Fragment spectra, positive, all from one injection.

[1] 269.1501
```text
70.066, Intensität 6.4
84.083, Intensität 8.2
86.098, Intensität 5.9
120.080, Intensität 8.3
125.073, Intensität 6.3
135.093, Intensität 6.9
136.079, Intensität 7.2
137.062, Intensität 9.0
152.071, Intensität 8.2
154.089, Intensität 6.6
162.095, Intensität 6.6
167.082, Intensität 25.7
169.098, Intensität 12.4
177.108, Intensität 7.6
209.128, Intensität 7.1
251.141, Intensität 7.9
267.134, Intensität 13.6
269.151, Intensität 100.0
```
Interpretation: Ion formula probably C13H21N2O4+. Confidence 0.52. Elutes at 206 s.
Annotated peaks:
- m/z 70.066 C4H8N+ loss of C9H13NO4
- m/z 86.098 C5H12N+ loss of C8H9NO4
- m/z 125.073 C6H9N2O+ loss of C7H12O3
- m/z 135.093 C8H11N2+ loss of C5H10O4
- m/z 137.062 C8H9O2+ loss of C5H12N2O2
- m/z 152.071 C8H10NO2+ loss of C5H11NO2
- m/z 167.082 C8H11N2O2+ loss of C5H10O2
- m/z 169.098 C8H13N2O2+ loss of C5H8O2
- m/z 209.128 C11H17N2O2+ loss of C2H4O2
- m/z 251.141 C13H19N2O3+ loss of H2O
- m/z 269.151 C13H21N2O4+ precursor

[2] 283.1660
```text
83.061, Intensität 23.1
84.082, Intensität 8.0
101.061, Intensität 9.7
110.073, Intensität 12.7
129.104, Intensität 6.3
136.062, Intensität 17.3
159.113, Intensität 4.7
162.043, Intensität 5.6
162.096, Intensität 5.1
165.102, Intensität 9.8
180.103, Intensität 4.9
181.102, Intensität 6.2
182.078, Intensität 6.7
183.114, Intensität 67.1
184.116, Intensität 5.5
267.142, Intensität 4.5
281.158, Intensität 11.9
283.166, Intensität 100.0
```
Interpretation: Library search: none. Tentative formulas, best first: C14H23N2O4+ 0.45. By mass alone: 129.104 C6H13N2O+, 84.082 C5H10N+, 83.061 C4H7N2+. Elutes at 206 s.

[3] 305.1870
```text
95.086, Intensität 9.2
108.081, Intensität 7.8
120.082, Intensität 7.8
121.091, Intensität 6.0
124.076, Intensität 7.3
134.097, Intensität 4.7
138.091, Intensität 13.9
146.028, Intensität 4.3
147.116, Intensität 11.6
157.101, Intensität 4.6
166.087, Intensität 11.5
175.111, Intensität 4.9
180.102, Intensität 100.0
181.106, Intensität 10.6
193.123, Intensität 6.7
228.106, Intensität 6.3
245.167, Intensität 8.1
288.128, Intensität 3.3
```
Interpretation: Ion formula probably C17H25N2O3+. A better scan would help confirm this. Confidence 0.65. Elutes at 270 s.
Annotated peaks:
- m/z 95.086 C7H11+
- m/z 108.081 C7H10N+ loss of C10H15NO3
- m/z 120.082 C8H10N+ loss of C9H15NO3
- m/z 124.076 C7H10NO+ loss of C10H15NO2
- m/z 134.097 C9H12N+ loss of C8H13NO3
- m/z 138.091 C8H12NO+ loss of C9H13NO2
- m/z 147.116 C11H15+ loss of C6H10N2O3
- m/z 157.101 C12H13+ loss of C5H12N2O3
- m/z 166.087 C9H12NO2+ loss of C8H13NO
- m/z 175.111 C12H15O+ loss of C5H10N2O2
- m/z 180.102 C10H14NO2+ loss of C7H11NO
- m/z 193.123 C12H17O2+ loss of C5H8N2O
- m/z 245.167 C15H21N2O+ loss of C2H4O2

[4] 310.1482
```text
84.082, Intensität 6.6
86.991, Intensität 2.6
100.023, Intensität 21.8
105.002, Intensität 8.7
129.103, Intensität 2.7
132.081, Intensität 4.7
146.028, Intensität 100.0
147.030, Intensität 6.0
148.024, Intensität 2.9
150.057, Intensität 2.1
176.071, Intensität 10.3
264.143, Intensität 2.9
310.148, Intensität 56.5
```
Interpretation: Ion formula probably C16H24NO3S+. Confidence 0.56. Elutes at 218 s.
Annotated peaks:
- m/z 84.082 C5H10N+
- m/z 100.023 C4H6NS+
- m/z 105.002 C3H5O2S+
- m/z 132.081 C9H10N+ loss of C7H14O3S
- m/z 146.028 C5H8NO2S+ loss of C11H16O
- m/z 176.071 C10H10NO2+ loss of C6H14OS
- m/z 310.148 C16H24NO3S+ precursor
Ranked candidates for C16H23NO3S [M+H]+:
- CCC(C)(C)c1ccc(OCC2NC(C(=O)O)CS2)cc1 (0.09)
- Cc1ccc(C(C)(C)C)c(OCC2NC(C(=O)O)CS2)c1 (0.08)
- something else (0.83)

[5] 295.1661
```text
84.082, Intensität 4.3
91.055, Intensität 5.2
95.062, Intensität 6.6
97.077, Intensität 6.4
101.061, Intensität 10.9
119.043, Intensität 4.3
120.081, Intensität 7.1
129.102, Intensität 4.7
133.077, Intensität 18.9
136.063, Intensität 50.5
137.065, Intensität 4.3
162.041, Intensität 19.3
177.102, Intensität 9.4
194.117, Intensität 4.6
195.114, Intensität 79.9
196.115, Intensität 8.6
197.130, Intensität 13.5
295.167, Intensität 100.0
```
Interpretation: Ion formula probably C15H23N2O4+. Confidence 0.80. Elutes at 217 s.
Annotated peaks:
- m/z 84.082 C5H10N+
- m/z 91.055 C7H7+
- m/z 95.062 C5H7N2+
- m/z 97.077 C5H9N2+ loss of C10H14O4
- m/z 101.061 C5H9O2+ loss of C10H14N2O2
- m/z 120.081 C8H10N+ loss of C7H13NO4
- m/z 129.102 C6H13N2O+ loss of C9H10O3
- m/z 133.077 C8H9N2+ loss of C7H14O4
- m/z 177.102 C10H13N2O+ loss of C5H10O3
- m/z 194.117 C11H16NO2+ loss of C4H7NO2
- m/z 195.114 C10H15N2O2+ loss of C5H8O2
- m/z 197.130 C10H17N2O2+ loss of C5H6O2
- m/z 295.167 C15H23N2O4+ precursor

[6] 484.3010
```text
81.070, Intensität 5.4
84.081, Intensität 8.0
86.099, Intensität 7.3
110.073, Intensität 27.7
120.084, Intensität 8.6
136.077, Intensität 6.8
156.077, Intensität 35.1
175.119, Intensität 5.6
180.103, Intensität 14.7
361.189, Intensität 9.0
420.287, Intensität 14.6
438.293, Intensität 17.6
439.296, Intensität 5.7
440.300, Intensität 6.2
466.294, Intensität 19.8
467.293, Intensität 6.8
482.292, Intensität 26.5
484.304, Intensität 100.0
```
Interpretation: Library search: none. No formula scored well. Precursor loses H2O to 466.294, CH2O2 + H2O to 420.287. By mass alone: 84.081 C5H10N+. Commonly read as 84.081 (lysine or pipecolate immonium), though other structures fit. Elutes at 278 s.

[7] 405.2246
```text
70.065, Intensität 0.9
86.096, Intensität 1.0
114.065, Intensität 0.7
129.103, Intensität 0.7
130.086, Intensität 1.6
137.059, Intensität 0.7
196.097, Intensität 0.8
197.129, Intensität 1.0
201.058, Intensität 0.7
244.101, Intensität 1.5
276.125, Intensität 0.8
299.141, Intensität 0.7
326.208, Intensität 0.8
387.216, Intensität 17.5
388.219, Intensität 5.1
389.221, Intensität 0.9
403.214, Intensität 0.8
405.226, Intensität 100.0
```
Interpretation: Ion formula probably C21H34NaO6+. A better scan would help confirm this. Confidence 0.84. Elutes at 252 s.
Annotated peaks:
- m/z 387.216 C21H32NaO5+ loss of H2O
- m/z 405.226 C21H34NaO6+ precursor

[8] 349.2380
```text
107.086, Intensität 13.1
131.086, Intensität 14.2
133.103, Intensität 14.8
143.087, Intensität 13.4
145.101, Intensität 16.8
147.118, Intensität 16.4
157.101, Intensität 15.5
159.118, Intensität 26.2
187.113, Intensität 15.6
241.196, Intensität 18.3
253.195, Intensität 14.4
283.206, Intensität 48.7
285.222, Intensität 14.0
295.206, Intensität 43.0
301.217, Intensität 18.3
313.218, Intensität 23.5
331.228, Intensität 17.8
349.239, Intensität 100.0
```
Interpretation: Tentatively Alfadolone, CC12CC(=O)C3C(CCC4CC(O)CCC43C)C1CCC2C(=O)CO (C21H32O4, [M+H]+). Confidence 0.60. Elutes at 269 s.
Annotated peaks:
- m/z 107.086 C8H11+
- m/z 131.086 C10H11+
- m/z 133.103 C10H13+
- m/z 143.087 C11H11+
- m/z 145.101 C11H13+
- m/z 147.118 C11H15+
- m/z 157.101 C12H13+ loss of C9H20O4
- m/z 159.118 C12H15+ loss of C9H18O4
- m/z 187.113 C13H15O+ loss of C8H18O3
- m/z 241.196 C18H25+ loss of C3H8O4
- m/z 253.195 C19H25+ loss of C2H8O4
- m/z 283.206 C20H27O+ loss of CH6O3
- m/z 285.222 C20H29O+ loss of CH2O2 + H2O
- m/z 295.206 C21H27O+ loss of 3 H2O
- m/z 301.217 C20H29O2+ loss of CH4O2
- m/z 313.218 C21H29O2+ loss of 2 H2O
- m/z 331.228 C21H31O3+ loss of H2O
- m/z 349.239 C21H33O4+ precursor
Ranked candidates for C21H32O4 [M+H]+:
- Alfadolone, CC12CC(=O)C3C(CCC4CC(O)CCC43C)C1CCC2C(=O)CO (0.60)
- CC(=O)C1(O)CCC2C3CCC4CC(O)CCC4(C)C3C(=O)CC21C (0.07)
- CC12CCCCC1CCC1C2C2CC3(C(O)O2)C(C(=O)CO)CCC13 (0.05)
- CC12CCC(O)CC1CCC1C2C(=O)CC2(C)C1CCC(=O)C2(C)O (0.04)
- something else (0.24)

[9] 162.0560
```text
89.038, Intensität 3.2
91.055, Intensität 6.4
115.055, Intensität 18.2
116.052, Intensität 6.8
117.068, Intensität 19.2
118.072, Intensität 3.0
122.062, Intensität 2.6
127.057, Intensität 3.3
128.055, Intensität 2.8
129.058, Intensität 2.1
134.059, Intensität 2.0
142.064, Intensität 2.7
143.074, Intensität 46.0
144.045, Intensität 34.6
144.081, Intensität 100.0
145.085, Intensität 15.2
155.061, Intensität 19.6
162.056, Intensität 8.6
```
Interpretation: C9H8NO2+; most likely C9H7NO2 as [M+H]+. No structure assigned. Some main peaks are unassigned, so the spectrum may be mixed. Elutes at 203 s.

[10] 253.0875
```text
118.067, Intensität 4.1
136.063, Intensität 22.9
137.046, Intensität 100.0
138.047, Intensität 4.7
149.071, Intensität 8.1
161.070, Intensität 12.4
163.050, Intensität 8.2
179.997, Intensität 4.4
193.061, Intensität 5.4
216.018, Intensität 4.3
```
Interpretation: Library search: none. No formula scored well. Elutes at 55 s.

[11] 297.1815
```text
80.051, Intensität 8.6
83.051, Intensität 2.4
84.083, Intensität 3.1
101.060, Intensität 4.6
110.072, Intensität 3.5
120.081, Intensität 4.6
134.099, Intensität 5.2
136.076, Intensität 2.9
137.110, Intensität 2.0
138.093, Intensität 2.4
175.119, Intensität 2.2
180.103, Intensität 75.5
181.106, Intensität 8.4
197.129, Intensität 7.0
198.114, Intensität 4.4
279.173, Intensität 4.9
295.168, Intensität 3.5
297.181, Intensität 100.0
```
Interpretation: Ion formula probably C15H25N2O4+. A better scan would help confirm this. Confidence 0.85. Elutes at 226 s.
Annotated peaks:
- m/z 80.051 C5H6N+
- m/z 101.060 C5H9O2+ loss of C10H16N2O2
- m/z 120.081 C8H10N+ loss of C7H15NO4
- m/z 134.099 C9H12N+ loss of C6H13NO4
- m/z 180.103 C10H14NO2+ loss of C5H11NO2
- m/z 197.129 C10H17N2O2+ loss of C5H8O2
- m/z 198.114 C10H16NO3+ loss of C5H9NO
- m/z 279.173 C15H23N2O3+ loss of H2O
- m/z 297.181 C15H25N2O4+ precursor

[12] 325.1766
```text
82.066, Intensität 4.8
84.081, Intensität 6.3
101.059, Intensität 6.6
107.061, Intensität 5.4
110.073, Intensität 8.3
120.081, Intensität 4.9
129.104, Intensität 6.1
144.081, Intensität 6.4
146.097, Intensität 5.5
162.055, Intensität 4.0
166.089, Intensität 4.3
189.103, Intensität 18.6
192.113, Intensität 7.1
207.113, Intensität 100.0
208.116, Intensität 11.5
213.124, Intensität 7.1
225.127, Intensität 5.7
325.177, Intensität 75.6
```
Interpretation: Ion formula probably C16H25N2O5+. A better scan would help confirm this. Confidence 0.70. Elutes at 215 s.
Annotated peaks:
- m/z 82.066 C5H8N+
- m/z 84.081 C5H10N+
- m/z 101.059 C5H9O2+
- m/z 107.061 C6H7N2+
- m/z 120.081 C8H10N+
- m/z 129.104 C6H13N2O+ loss of C10H12O4
- m/z 144.081 C10H10N+ loss of C6H15NO5
- m/z 146.097 C10H12N+ loss of C6H13NO5
- m/z 162.055 C9H8NO2+ loss of C7H17NO3
- m/z 166.089 C9H12NO2+ loss of C7H13NO3
- m/z 189.103 C11H13N2O+ loss of C5H12O4
- m/z 207.113 C11H15N2O2+ loss of C5H10O3
- m/z 213.124 C10H17N2O3+ loss of C6H8O2
- m/z 225.127 C11H17N2O3+ loss of C5H8O2
- m/z 325.177 C16H25N2O5+ precursor

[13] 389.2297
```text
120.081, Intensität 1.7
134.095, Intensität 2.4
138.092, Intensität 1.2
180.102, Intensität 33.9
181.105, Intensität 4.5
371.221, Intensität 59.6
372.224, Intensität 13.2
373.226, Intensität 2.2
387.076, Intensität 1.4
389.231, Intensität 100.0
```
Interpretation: [M+Na]+ of C21H34O5, probably Arbaprostil, CCCCCC(C)(O)C=CC1C(O)CC(=O)C1CC=CCCCC(=O)O. Likely class: Fatty Acyls. Confidence 0.74. Elutes at 270 s.
Annotated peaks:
- m/z 371.221 C21H32NaO4+ loss of H2O
- m/z 389.231 C21H34NaO5+ precursor
Ranked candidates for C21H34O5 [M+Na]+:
- Arbaprostil, CCCCCC(C)(O)C=CC1C(O)CC(=O)C1CC=CCCCC(=O)O (0.74)
- something else (0.26)

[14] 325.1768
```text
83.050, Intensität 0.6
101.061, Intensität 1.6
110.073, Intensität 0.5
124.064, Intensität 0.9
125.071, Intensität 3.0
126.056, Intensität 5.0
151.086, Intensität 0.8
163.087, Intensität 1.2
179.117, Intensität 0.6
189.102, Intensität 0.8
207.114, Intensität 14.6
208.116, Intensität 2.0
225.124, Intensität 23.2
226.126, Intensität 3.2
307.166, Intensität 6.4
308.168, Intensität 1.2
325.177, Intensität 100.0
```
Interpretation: Ion formula probably C16H25N2O5+. A better scan would help confirm this. Confidence 0.63. Elutes at 224 s.
Annotated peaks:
- m/z 101.061 C5H9O2+
- m/z 125.071 C6H9N2O+
- m/z 126.056 C6H8NO2+ loss of C10H17NO3
- m/z 163.087 C9H11N2O+ loss of C7H14O4
- m/z 207.114 C11H15N2O2+ loss of C5H10O3
- m/z 225.124 C11H17N2O3+ loss of C5H8O2
- m/z 307.166 C16H23N2O4+ loss of H2O
- m/z 325.177 C16H25N2O5+ precursor

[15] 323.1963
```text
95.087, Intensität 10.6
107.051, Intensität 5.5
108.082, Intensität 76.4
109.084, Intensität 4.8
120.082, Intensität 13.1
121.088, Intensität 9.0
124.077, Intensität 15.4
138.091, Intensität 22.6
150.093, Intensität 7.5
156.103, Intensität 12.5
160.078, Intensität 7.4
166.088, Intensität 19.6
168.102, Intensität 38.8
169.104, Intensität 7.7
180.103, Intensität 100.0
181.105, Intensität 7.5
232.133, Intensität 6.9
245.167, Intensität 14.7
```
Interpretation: Ion formula probably C17H27N2O4+. Confidence 0.64. Elutes at 276 s.
Annotated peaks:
- m/z 95.087 C7H11+
- m/z 107.051 C7H7O+
- m/z 108.082 C7H10N+
- m/z 120.082 C8H10N+
- m/z 124.077 C7H10NO+ loss of C10H17NO3
- m/z 138.091 C8H12NO+ loss of C9H15NO3
- m/z 150.093 C9H12NO+ loss of C8H15NO3
- m/z 156.103 C8H14NO2+ loss of C9H13NO2
- m/z 160.078 C10H10NO+ loss of C7H17NO3
- m/z 166.088 C9H12NO2+ loss of C8H15NO2
- m/z 168.102 C9H14NO2+ loss of C8H13NO2
- m/z 180.103 C10H14NO2+ loss of C7H13NO2
- m/z 232.133 C14H18NO2+ loss of C3H9NO2
- m/z 245.167 C15H21N2O+ loss of C2H6O3

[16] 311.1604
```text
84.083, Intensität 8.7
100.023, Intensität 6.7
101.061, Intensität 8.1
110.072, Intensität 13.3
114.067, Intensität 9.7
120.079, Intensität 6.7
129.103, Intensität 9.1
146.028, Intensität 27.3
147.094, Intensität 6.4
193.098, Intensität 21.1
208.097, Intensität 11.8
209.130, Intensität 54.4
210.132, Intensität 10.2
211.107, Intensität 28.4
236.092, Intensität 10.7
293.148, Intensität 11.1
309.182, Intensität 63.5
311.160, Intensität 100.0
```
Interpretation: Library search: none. No formula scored well. By mass alone: 84.083 C5H10N+. Elutes at 224 s.

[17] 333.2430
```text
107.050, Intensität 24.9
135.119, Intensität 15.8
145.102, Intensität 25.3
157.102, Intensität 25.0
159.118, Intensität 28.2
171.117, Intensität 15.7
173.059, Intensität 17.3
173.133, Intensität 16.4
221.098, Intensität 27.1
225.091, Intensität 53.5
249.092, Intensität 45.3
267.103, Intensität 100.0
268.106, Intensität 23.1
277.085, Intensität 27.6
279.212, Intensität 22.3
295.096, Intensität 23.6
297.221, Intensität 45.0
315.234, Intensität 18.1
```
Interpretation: C21H33O3+; most likely C21H32O3 as [M+H]+. No structure assigned. Elutes at 273 s.

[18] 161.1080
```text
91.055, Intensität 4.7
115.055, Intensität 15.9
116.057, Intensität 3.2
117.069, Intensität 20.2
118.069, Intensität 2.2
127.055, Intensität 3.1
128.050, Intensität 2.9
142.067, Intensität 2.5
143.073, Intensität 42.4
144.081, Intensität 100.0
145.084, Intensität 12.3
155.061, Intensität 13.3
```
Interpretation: [M+H]+ of C10H12N2, probably Tryptamine, NCCc1c[nH]c2ccccc12. Likely class: Indoles and derivatives. Confidence 0.83. Elutes at 198 s.
Annotated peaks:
- m/z 91.055 C7H7+ loss of C3H6N2
- m/z 115.055 C9H7+ loss of CH6N2
- m/z 117.069 C9H9+ loss of CH4N2
- m/z 144.081 C10H10N+ loss of NH3
Ranked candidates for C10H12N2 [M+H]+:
- Tryptamine, NCCc1c[nH]c2ccccc12 (0.83)
- something else (0.17)

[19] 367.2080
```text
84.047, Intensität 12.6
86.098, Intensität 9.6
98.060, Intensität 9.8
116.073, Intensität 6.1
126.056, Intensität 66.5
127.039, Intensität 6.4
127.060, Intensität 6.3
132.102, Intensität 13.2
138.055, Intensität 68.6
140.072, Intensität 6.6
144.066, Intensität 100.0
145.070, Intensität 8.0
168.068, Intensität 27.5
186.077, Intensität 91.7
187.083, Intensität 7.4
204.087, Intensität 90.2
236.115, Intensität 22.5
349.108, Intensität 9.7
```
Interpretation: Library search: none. Tentative formulas, best first: C15H31N2O8+ 0.17. Elutes at 39 s.

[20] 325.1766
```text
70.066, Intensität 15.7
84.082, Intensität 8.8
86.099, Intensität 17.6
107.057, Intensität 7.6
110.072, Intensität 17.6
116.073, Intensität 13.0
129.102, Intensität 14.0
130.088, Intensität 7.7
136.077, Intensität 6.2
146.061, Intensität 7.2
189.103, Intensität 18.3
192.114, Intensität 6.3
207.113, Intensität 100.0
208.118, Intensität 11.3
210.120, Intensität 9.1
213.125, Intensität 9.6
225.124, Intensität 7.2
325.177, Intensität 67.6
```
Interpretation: Ion formula probably C16H25N2O5+. A better scan would help confirm this. Confidence 0.67. Elutes at 216 s.
Annotated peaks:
- m/z 70.066 C4H8N+
- m/z 84.082 C5H10N+
- m/z 116.073 C5H10NO2+
- m/z 129.102 C6H13N2O+ loss of C10H12O4
- m/z 130.088 C6H12NO2+ loss of C10H13NO3
- m/z 136.077 C8H10NO+ loss of C8H15NO4
- m/z 146.061 C9H8NO+ loss of C7H17NO4
- m/z 189.103 C11H13N2O+ loss of C5H12O4
- m/z 207.113 C11H15N2O2+ loss of C5H10O3
- m/z 213.125 C10H17N2O3+ loss of C6H8O2
- m/z 225.124 C11H17N2O3+ loss of C5H8O2
- m/z 325.177 C16H25N2O5+ precursor

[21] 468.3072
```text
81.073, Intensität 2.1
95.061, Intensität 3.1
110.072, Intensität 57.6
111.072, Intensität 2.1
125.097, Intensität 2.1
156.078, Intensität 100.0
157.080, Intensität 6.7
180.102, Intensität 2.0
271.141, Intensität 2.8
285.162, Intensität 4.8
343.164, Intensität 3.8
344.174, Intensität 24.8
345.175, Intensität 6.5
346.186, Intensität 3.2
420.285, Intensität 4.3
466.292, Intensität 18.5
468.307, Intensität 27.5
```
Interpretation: Ion formula probably C24H42N3O6+. Confidence 0.64. Elutes at 279 s.
Annotated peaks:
- m/z 110.072 C5H8N3+
- m/z 156.078 C6H10N3O2+
- m/z 420.285 C23H38N3O4+ loss of CH4O2
- m/z 468.307 C24H42N3O6+ precursor

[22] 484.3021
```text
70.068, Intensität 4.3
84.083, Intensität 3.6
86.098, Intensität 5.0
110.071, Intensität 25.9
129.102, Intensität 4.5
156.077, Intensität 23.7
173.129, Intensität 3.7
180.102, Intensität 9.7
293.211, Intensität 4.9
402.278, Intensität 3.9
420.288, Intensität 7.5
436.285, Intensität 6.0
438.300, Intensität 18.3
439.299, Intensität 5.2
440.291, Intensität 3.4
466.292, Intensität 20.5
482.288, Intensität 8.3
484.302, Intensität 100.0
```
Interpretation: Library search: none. Tentative formulas, best first: C24H42N3O7+ 0.54. If right, neutral C24H41N3O7, [M+H]+. Under C24H42N3O7+: main product ions: 466.292 C24H40N3O6+, 438.300 C23H40N3O5+, 436.285 C23H38N3O5+, 420.288 C23H38N3O4+, 402.278 C23H36N3O3+, 180.102 C10H14NO2+, 173.129 C8H17N2O2+, 156.077 C6H10N3O2+, 129.102 C6H13N2O+, 110.071 C5H8N3+, 86.098 C5H12N+, 84.083 C5H10N+. Precursor loses H2O to 466.292, CH2O2 to 438.300, CH2O2 + H2O to 420.288. Elutes at 277 s.

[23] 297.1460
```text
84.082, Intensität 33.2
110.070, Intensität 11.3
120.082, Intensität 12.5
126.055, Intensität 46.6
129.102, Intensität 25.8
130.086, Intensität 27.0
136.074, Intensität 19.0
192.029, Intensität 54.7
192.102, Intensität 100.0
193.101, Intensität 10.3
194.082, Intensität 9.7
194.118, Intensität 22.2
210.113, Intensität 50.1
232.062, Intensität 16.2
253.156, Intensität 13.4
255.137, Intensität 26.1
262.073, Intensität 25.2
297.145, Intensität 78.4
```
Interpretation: C14H21N2O5+; most likely C14H20N2O5 as [M+H]+. No structure assigned. Confidence 0.89. Elutes at 194 s.
Annotated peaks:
- m/z 84.082 C5H10N+
- m/z 120.082 C8H10N+ loss of C6H11NO5
- m/z 126.055 C6H8NO2+ loss of C8H13NO3
- m/z 129.102 C6H13N2O+ loss of C8H8O4
- m/z 130.086 C6H12NO2+ loss of C8H9NO3
- m/z 192.102 C11H14NO2+ loss of C3H7NO3
- m/z 194.082 C10H12NO3+ loss of C4H9NO2
- m/z 194.118 C11H16NO2+ loss of C3H5NO3
- m/z 210.113 C11H16NO3+ loss of C3H5NO2
- m/z 253.156 C13H21N2O3+ loss of CO2
- m/z 255.137 C12H19N2O4+ loss of C2H2O
- m/z 297.145 C14H21N2O5+ precursor
Ranked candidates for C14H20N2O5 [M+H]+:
- CC(=O)NC(CCCCn1cc(O)c(=O)cc1C)C(=O)O (in silico) (0.05)
- CC(=O)NC(CCCCNCC(=O)c1ccco1)C(=O)O (in silico) (0.05)
- something else (0.90)

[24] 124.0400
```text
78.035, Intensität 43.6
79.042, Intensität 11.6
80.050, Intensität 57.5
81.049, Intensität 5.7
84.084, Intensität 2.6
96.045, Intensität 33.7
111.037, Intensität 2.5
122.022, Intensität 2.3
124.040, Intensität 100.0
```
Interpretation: [M+H]+ of C6H5NO2, probably nicotinic acid, O=C(O)c1cccnc1. Likely class: Pyridines and derivatives. Confidence 0.89. Elutes at 22 s.
Annotated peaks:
- m/z 78.035 C5H4N+ loss of CH2O2
- m/z 80.050 C5H6N+ loss of CO2
- m/z 96.045 C5H6NO+ loss of CO
- m/z 124.040 C6H6NO2+ precursor
Ranked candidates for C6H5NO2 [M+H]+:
- nicotinic acid, O=C(O)c1cccnc1 (0.89)
- something else (0.11)

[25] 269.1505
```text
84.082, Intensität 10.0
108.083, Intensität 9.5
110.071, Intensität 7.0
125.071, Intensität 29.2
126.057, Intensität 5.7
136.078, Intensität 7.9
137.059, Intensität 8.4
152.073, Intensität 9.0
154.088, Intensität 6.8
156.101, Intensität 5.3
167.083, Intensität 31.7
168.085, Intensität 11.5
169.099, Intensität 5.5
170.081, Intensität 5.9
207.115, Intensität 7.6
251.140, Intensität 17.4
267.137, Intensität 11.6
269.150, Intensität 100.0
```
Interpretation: Ion formula probably C13H21N2O4+. Confidence 0.69. Elutes at 204 s.
Annotated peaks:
- m/z 84.082 C5H10N+ loss of C8H11NO4
- m/z 125.071 C6H9N2O+ loss of C7H12O3
- m/z 126.057 C6H8NO2+ loss of C7H13NO2
- m/z 152.073 C8H10NO2+ loss of C5H11NO2
- m/z 154.088 C8H12NO2+ loss of C5H9NO2
- m/z 167.083 C8H11N2O2+ loss of C5H10O2
- m/z 169.099 C8H13N2O2+ loss of C5H8O2
- m/z 170.081 C8H12NO3+ loss of C5H9NO
- m/z 207.115 C11H15N2O2+ loss of C2H6O2
- m/z 251.140 C13H19N2O3+ loss of H2O
- m/z 269.150 C13H21N2O4+ precursor
Ranked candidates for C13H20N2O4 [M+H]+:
- Cc1ncc(CO)c(CNC(C(=O)O)C(C)C)c1O (0.11)
- something else (0.89)

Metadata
Source: Rattus norvegicus
Mass spectrometer: impact
Material: cecal content
Method: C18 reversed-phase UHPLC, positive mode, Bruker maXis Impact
